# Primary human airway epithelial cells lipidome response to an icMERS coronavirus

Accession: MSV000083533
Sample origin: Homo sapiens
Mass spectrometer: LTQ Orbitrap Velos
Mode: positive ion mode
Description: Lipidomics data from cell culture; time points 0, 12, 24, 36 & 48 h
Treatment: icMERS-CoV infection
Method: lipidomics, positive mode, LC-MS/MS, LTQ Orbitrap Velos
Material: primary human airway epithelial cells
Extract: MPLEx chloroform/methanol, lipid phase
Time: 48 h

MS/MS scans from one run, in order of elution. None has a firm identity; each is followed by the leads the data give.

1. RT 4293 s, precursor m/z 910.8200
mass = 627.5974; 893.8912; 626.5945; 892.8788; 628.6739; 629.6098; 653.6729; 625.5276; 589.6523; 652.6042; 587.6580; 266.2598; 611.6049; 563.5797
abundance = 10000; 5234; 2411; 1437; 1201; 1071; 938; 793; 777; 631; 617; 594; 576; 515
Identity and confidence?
Ion C59H108NO5+, likely [M+H]+ of C59H107NO5; structure open. A better scan would help confirm this. Confidence 0.70.
Structure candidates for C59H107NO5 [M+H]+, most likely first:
CCCCCCC=CCC=CCCCCCCCCCC(=O)OCCCCCC=CCC=CCCCCCCCCCC(=O)NC(CO)C(O)C=CCCCCCCCCCCCCC (22%)
CCCCCCC=CCC=CCCCCCCCC(=O)OCCCCCC=CC=CCCCCCCCCCCCCC(=O)NC(CO)C(O)C=CCCCCCCCCCCCCC (16%)
CCCCC=CCC=CCCCCCCCC(=O)OCCC=CCC=CCCCCCCCCCCCCCCCCC(=O)NC(CO)C(O)C=CCCCCCCCCCCCCC (3%)
other (59%)
Fragment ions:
652.6042 = C44H78NO2+
629.6098 = C39H81O5+
628.6739 = C44H86N+
627.5974 = C42H77NO2+•
563.5797 = C38H75O2+

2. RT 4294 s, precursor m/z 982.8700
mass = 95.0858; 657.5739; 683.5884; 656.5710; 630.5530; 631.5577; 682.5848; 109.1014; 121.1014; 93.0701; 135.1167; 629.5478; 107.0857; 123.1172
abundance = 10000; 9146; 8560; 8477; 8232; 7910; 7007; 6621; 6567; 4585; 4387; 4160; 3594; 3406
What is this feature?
Tentative composition C63H114NO6+. What was isolated is the M+2 isotope of that ion. Confidence 0.75.

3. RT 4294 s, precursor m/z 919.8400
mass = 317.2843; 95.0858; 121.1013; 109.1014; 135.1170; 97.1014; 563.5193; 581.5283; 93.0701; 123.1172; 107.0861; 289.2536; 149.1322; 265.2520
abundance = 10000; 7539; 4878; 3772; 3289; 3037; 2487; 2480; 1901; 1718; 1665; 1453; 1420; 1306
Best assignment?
Tentative composition C57H111N2O6+. Another ion of the same compound would help confirm this. Confidence 0.64.
Fragment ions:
581.5283 = C35H69N2O4+
317.2843 = C22H37O+
289.2536 = C20H33O+
265.2520 = C18H33O+
149.1322 = C11H17+
135.1170 = C10H15+
123.1172 = C9H15+
121.1013 = C9H13+
109.1014 = C8H13+
107.0861 = C8H11+
97.1014 = C7H13+
95.0858 = C7H11+
93.0701 = C7H9+

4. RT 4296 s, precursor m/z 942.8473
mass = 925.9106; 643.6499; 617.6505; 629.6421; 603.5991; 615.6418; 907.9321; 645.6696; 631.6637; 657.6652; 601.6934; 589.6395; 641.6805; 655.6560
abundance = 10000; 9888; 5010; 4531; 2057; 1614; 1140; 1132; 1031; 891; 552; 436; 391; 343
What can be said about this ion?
Tentative composition C60H112NO6+.

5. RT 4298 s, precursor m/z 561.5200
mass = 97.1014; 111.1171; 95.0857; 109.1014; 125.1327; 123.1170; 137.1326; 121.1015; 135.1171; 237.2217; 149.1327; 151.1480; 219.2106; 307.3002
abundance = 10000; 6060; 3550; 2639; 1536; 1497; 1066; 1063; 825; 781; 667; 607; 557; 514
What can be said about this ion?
Low-mass fragments fit 151.1480 C11H19+, 149.1327 C11H17+, 137.1326 C10H17+, 135.1171 C10H15+, 125.1327 C9H17+, 123.1170 C9H15+, 121.1015 C9H13+, 111.1171 C8H15+, 109.1014 C8H13+, 97.1014 C7H13+, 95.0857 C7H11+. No formula scored well. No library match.

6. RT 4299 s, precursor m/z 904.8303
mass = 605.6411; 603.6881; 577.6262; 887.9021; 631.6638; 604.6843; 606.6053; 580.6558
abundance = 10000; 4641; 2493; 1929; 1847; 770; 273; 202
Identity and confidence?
Tentative composition C57H110NO6+.

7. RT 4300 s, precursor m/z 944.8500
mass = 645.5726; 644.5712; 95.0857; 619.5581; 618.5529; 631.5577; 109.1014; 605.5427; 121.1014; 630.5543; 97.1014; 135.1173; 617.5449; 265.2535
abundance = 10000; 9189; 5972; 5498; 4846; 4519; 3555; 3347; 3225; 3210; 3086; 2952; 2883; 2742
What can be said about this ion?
Tentative composition C60H112NO6+. What was isolated is the M+2 isotope of that ion. Confidence 0.71.

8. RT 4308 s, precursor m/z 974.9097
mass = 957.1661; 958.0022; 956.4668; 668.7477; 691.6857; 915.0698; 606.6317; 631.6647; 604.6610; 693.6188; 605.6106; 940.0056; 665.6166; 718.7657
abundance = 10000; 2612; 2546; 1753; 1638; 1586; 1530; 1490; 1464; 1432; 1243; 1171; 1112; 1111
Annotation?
Tentative composition C62H120NO6+.

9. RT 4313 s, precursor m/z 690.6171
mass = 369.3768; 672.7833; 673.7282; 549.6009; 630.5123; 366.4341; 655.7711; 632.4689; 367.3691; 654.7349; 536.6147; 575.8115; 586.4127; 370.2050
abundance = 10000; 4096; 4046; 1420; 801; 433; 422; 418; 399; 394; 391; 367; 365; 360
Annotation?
Tentative composition C47H80NO2+. A better scan would help confirm this.

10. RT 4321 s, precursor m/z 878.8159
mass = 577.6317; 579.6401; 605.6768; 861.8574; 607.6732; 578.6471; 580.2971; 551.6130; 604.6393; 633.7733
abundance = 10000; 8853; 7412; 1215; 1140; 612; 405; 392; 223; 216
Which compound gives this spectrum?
Composition C55H108NO6+; not identified further. A better scan would help confirm this.

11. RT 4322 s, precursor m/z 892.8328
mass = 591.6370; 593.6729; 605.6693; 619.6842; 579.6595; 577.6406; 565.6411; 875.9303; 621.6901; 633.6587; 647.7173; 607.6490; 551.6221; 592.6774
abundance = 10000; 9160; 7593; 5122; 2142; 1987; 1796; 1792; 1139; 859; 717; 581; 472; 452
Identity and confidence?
Tentative composition C56H110NO6+.

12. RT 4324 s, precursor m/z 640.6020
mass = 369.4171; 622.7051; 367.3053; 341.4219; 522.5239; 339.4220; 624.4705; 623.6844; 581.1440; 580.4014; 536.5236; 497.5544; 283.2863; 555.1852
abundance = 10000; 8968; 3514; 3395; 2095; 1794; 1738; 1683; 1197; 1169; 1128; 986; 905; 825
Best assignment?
Tentative composition C43H78NO2+. A better scan would help confirm this. Much of the strong signal is not assigned to this ion.

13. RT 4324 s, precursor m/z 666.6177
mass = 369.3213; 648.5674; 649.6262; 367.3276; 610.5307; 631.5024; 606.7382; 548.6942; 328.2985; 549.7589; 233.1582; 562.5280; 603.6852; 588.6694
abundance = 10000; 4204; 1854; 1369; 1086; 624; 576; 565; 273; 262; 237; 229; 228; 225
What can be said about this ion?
Tentative composition C45H80NO2+. A better scan would help confirm this.

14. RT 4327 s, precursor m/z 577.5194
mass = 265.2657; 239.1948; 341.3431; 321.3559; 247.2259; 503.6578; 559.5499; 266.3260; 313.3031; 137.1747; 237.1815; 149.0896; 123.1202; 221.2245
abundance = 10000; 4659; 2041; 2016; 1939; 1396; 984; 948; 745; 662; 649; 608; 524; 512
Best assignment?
Composition C37H69O4+; not identified further. A better scan would help confirm this.

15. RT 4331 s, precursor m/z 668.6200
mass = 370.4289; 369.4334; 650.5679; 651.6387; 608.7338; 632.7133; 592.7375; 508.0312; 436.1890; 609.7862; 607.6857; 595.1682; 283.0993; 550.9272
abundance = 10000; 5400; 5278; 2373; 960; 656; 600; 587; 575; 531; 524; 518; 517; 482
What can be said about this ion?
Tentative composition C41H82NO5+.

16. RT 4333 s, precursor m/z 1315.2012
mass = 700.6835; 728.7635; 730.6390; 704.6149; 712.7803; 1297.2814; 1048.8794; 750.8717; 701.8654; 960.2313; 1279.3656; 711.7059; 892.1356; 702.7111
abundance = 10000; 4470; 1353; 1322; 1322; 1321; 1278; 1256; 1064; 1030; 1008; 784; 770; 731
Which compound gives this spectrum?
Tentative composition C90H156NO4+. Another ion of the same compound would help confirm this. Much of the strong signal is not assigned to this ion.

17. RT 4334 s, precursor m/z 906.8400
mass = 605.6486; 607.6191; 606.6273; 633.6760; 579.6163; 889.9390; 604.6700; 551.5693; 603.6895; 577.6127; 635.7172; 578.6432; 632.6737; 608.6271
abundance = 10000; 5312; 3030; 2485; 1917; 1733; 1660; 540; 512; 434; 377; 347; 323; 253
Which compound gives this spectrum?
Tentative composition C57H110NO6+. What was isolated is the M+2 isotope of that ion.

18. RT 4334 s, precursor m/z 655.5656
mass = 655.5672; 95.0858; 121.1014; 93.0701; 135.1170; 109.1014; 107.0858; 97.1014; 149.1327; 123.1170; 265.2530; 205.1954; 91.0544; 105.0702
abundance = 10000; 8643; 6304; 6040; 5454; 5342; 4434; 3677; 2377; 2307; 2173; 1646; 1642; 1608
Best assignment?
Ion C43H75O4+, likely [M+H-H2O]+ of C43H76O5; structure open. Confidence 0.75.
Fragment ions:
655.5672 = C43H75O4+ (precursor)
265.2530 = C18H33O+
205.1954 = C15H25+
149.1327 = C11H17+
135.1170 = C10H15+
123.1170 = C9H15+
121.1014 = C9H13+
109.1014 = C8H13+
107.0858 = C8H11+
105.0702 = C8H9+
97.1014 = C7H13+
95.0858 = C7H11+
93.0701 = C7H9+
91.0544 = C7H7+

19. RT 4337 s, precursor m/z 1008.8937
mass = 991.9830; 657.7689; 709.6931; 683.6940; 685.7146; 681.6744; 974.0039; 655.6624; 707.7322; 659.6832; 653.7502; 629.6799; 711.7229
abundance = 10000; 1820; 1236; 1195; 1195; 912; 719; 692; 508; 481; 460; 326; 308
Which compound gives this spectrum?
Tentative composition C65H118NO6+. Much of the strong signal is not assigned to this ion.

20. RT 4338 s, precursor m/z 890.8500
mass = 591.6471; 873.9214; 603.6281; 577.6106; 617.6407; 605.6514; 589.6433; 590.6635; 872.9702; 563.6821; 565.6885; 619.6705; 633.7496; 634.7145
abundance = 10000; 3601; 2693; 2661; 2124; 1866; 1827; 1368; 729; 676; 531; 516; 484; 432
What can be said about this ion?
Tentative composition C57H112NO5+.
Fragment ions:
591.6471 = C41H83O+
590.6635 = C41H84N+

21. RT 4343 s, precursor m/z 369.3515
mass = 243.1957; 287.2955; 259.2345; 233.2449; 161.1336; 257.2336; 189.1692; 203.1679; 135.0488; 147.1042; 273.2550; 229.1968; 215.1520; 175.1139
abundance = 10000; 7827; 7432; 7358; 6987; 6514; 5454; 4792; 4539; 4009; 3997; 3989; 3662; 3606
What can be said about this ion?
Composition C27H45+; not identified further. A better scan would help confirm this. Much of the strong signal is not assigned to this ion.

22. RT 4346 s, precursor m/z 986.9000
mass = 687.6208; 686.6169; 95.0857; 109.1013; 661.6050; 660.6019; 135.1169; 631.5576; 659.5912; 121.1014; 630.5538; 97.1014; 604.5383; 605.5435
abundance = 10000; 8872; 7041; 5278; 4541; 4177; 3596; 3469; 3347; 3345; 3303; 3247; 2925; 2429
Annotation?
Tentative composition C63H118NO6+. What was isolated is the M+2 isotope of that ion. Confidence 0.87.

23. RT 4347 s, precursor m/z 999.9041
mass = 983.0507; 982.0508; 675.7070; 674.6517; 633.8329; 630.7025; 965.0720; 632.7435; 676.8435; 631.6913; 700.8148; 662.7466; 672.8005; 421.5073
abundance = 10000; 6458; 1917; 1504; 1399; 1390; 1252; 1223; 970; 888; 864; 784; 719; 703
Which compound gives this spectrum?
Tentative composition C63H119N2O6+. Another ion of the same compound would help confirm this.

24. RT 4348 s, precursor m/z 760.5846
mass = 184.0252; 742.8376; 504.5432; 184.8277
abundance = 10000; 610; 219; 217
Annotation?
A weak lead: PC 34:1, C42H82NO8P, [M+H]+. A better scan would help confirm this. Confidence 0.64.
Fragment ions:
184.0252 = C7H6NO5+

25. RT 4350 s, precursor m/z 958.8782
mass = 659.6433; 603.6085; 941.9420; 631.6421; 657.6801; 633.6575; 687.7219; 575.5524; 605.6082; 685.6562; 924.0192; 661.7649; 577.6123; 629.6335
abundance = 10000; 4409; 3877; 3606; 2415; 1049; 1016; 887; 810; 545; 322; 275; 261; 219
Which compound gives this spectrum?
Tentative composition C61H116NO6+.

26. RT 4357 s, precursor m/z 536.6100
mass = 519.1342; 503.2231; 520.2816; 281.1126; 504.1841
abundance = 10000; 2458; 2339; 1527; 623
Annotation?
Reads as siloxane background ion. A better scan would help confirm this. Confidence 0.93.

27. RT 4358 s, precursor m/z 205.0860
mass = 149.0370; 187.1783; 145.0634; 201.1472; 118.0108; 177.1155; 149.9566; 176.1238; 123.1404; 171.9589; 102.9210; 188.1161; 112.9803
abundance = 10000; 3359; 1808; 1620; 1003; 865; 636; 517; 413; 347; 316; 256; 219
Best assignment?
Tentative composition C12H13O3+. A better scan would help confirm this. Much of the strong signal is not assigned to this ion.

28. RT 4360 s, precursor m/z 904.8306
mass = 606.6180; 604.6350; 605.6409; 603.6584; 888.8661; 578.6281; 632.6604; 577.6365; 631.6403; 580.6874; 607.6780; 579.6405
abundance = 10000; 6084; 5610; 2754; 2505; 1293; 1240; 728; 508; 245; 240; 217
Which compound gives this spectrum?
Tentative composition C57H110NO6+.

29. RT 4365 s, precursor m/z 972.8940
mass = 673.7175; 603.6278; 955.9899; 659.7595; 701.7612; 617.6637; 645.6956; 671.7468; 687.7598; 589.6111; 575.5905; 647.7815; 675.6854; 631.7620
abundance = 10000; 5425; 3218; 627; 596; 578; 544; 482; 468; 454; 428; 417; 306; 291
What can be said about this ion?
Tentative composition C62H118NO6+.
